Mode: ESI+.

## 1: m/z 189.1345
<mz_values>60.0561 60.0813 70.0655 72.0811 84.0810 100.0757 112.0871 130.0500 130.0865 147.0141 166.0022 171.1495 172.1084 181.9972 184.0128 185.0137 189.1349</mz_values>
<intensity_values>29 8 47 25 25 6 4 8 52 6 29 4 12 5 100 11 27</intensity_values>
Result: Precursor loses NH3 to 172.1084. Main product ions: 130.0865 C6H12NO2+, 70.0655 C4H8N+. Ion C7H17N4O2+, likely [M+H]+ of C7H16N4O2; structure open. RT = 0.2 min

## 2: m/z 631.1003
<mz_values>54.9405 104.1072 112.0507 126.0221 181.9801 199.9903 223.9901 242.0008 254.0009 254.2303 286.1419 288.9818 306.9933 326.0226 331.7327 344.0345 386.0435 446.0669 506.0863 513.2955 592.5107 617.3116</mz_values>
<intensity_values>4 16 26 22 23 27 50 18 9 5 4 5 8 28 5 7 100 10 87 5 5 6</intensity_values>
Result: Fragments with one fitting formula: 112.0507 C4H6N3O+, 104.1072 C5H14NO+. RT = 0.3 min

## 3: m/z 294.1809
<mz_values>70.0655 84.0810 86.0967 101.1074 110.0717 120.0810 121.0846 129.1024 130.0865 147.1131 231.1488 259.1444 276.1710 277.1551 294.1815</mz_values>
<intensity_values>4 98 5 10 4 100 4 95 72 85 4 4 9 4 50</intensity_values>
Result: Assigned ions: 147.1131 C6H15N2O2+, 130.0865 C6H12NO2+, 129.1024 C6H13N2O+, 120.0810 C8H10N+, 101.1074 C5H13N2+, 84.0810 C5H10N+. [M+H]+ of C15H23N3O3; probably phenylalanyllysine, NCCCCC(NC(=O)C(N)Cc1ccccc1)C(=O)O or a near isomer. Likely class: Carboxylic acids and derivatives. RT = 0.3 min.
Possible structures for C15H23N3O3 [M+H]+ (probability): phenylalanyllysine, NCCCCC(NC(=O)C(N)Cc1ccccc1)C(=O)O (73%); not listed (27%)

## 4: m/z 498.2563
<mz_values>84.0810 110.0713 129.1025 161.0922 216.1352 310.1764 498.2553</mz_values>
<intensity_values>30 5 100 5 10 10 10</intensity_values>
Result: Peaks explained: 129.1025 C6H13N2O+, 84.0810 C5H10N+. [M+H]+ of C22H35N5O8; a weak lead is CC(O)C(N)C(=O)NC(CO)C(=O)NC(CCCCN)C(=O)NC(Cc1ccc(O)cc1)C(=O)O or something close to it. Likely class: Polypeptides. RT = 0.4 min.
Possible structures for C22H35N5O8 [M+H]+ (probability): CC(O)C(N)C(=O)NC(CO)C(=O)NC(CCCCN)C(=O)NC(Cc1ccc(O)cc1)C(=O)O (23%); CC(O)C(NC(=O)C(N)CO)C(=O)NC(CCCCN)C(=O)NC(Cc1ccc(O)cc1)C(=O)O (in silico) (8%); not listed (69%)

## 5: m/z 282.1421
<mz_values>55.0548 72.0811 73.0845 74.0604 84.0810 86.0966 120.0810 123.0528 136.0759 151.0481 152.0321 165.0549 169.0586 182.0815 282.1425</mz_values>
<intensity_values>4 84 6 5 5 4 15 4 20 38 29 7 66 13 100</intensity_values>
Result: Assigned ions: 169.0586 C5H10N2NaO3+, 72.0811 C4H10N+. Ion formula probably C11H21N3NaO4+. RT = 0.5 min

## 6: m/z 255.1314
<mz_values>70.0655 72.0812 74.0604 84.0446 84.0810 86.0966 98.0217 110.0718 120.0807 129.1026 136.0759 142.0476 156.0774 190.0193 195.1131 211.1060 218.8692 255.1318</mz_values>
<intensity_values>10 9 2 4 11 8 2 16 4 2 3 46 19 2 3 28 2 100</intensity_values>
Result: Fragment formulas: 211.1060 C8H16N2NaO3+, 142.0476 C4H9NNaO3+, 84.0810 C5H10N+, 70.0655 C4H8N+. Ion formula probably C10H20N2NaO4+. Likely class: Carboxylic acids and derivatives. RT = 0.6 min.
Possible structures for C10H20N2O4 [M+Na]+ (probability): Threonylleucine, CC(C)CC(NC(=O)C(N)C(C)O)C(=O)O (7%); Thr-Ile, CCC(C)C(NC(=O)C(N)C(C)O)C(=O)O (3%); not listed (90%)

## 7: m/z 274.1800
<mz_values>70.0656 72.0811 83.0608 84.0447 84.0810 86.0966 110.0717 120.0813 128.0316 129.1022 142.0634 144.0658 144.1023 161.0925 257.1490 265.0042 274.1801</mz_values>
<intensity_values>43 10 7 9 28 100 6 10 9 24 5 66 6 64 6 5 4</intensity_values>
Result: Peaks explained: 86.0966 C5H12N+, 84.0810 C5H10N+, 70.0656 C4H8N+. Ion formula probably C17H24NO2+. RT = 0.7 min

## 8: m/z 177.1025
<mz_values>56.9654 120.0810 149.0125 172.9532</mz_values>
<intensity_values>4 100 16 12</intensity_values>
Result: Ion formula probably C10H13N2O+. RT = 0.8 min

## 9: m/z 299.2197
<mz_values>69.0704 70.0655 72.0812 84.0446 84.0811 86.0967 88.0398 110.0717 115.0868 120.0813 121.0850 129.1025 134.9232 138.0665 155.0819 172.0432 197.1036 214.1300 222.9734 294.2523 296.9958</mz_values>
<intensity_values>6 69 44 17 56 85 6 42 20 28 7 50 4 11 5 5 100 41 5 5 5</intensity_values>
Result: Fragments with one fitting formula: 138.0665 C6H8N3O+, 120.0813 C8H10N+, 110.0717 C5H8N3+, 86.0967 C5H12N+, 84.0811 C5H10N+, 84.0446 C4H6NO+, 72.0812 C4H10N+, 70.0655 C4H8N+. RT = 2.2 min

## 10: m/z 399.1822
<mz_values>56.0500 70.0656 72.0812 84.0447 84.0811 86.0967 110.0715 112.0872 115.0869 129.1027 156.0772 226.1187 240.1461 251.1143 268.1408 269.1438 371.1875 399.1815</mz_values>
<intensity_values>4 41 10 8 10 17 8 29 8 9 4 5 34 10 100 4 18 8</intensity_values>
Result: Precursor loses CO to 371.1875. Fragments with one fitting formula: 129.1027 C6H13N2O+, 115.0869 C5H11N2O+, 112.0872 C5H10N3+, 110.0715 C5H8N3+, 86.0967 C5H12N+, 84.0811 C5H10N+, 72.0812 C4H10N+, 70.0656 C4H8N+. RT = 2.3 min

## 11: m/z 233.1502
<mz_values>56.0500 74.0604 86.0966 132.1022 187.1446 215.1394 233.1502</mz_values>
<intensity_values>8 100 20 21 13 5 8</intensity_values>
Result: Precursor loses CH2O2 to 187.1446. Main product ions: 215.1394 C10H19N2O3+, 187.1446 C9H19N2O2+, 132.1022 C6H14NO2+, 86.0966 C5H12N+, 74.0604 C3H8NO+, 56.0500 C3H6N+. Ion C10H21N2O4+, likely [M+H]+ of C10H20N2O4; structure open. Likely class: Carboxylic acids and derivatives. RT = 2.4 min.
Possible structures for C10H20N2O4 [M+H]+ (probability): Threonylleucine, CC(C)CC(NC(=O)C(N)C(C)O)C(=O)O (30%); Thr-Ile, CCC(C)C(NC(=O)C(N)C(C)O)C(=O)O (10%); not listed (60%)

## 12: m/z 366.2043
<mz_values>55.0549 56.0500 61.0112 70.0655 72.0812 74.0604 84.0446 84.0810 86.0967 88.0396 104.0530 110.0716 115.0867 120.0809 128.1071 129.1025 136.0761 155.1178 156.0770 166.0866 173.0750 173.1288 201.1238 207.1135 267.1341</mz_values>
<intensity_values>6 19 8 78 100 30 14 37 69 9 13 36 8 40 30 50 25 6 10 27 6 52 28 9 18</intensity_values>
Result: Main product ions: 72.0812 C4H10N+, 70.0655 C4H8N+. [M+H]+ of C18H27N3O5; a weak lead is Ser-Ile-Phe, CCC(C)C(NC(=O)C(N)CO)C(=O)NC(Cc1ccccc1)C(=O)O or something close to it. Likely class: Polypeptides. RT = 2.5 min

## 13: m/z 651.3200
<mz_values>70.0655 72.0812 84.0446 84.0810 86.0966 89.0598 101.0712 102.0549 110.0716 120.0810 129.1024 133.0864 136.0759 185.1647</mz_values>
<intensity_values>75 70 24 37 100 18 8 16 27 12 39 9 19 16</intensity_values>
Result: Fragments with one fitting formula: 136.0759 C8H10NO+, 129.1024 C6H13N2O+, 110.0716 C5H8N3+, 86.0966 C5H12N+, 84.0810 C5H10N+, 84.0446 C4H6NO+, 72.0812 C4H10N+, 70.0655 C4H8N+. Formula candidates: C26H47N6O13+ 0.15. RT = 3.1 min

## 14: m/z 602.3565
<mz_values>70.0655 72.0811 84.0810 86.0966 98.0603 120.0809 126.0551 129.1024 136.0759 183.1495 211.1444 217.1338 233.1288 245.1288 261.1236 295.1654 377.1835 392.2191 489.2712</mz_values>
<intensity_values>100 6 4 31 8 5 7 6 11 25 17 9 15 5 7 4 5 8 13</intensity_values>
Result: Ion C31H48N5O7+, likely [M+H]+ of C31H47N5O7; structure open. Likely class: Polypeptides. This scan alone may not settle the call. RT = 3.3 min

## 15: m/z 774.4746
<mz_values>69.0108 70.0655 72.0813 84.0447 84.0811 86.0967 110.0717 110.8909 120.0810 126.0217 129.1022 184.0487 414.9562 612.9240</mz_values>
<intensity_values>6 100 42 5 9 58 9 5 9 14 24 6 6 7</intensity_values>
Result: Ion C37H65N7NaO9+, likely [M+Na]+ of C37H65N7O9; structure open. Likely class: Polypeptides. Another ion of the same compound would help confirm this. RT = 3.8 min

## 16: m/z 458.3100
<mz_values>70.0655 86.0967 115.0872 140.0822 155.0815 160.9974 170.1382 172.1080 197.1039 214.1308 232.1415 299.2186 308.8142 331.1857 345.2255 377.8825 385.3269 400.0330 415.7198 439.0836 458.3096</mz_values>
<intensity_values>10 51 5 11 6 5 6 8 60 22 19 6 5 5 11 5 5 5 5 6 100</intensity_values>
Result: Main product ions: 345.2255 C14H29N6O4+, 232.1415 C8H18N5O3+, 214.1308 C8H16N5O2+, 197.1039 C8H13N4O2+, 140.0822 C6H10N3O+, 86.0967 C5H12N+. Ion C20H40N7O5+, likely [M+H]+ of C20H39N7O5; structure open. RT = 3.9 min

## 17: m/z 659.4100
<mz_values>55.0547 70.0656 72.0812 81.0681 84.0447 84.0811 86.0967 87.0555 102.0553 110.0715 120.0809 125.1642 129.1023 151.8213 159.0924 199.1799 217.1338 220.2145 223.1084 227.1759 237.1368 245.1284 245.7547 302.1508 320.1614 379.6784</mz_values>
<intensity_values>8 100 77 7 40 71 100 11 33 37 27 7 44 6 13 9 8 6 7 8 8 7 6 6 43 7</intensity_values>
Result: Ion formula probably C34H55N6O7+. This scan alone may not settle the call. RT = 3.9 min

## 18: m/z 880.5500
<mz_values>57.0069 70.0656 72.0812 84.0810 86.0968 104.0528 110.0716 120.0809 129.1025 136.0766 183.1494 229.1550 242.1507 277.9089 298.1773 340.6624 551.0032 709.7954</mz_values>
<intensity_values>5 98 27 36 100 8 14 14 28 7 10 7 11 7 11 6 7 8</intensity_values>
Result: Ion C42H74N9O11+, likely [M+H]+ of C42H73N9O11; structure open. Likely class: Polypeptides. This scan alone may not settle the call. RT = 4.0 min

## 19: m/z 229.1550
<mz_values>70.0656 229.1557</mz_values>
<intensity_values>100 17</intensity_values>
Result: [M+H]+ of C11H20N2O3; a weak lead is Pro-ile, CCC(C)C(NC(=O)C1CCCN1)C(=O)O or something close to it. Likely class: Carboxylic acids and derivatives. RT = 4.0 min.
Possible structures for C11H20N2O3 [M+H]+ (probability): Pro-ile, CCC(C)C(NC(=O)C1CCCN1)C(=O)O (37%); not listed (63%)

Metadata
Organism: Mus musculus
Mass spectrometer: Q Exactive
Extract: methanol-water (1:1)
Method: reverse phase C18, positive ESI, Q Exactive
Data set: ABX 3D Mouse Plates 1-16
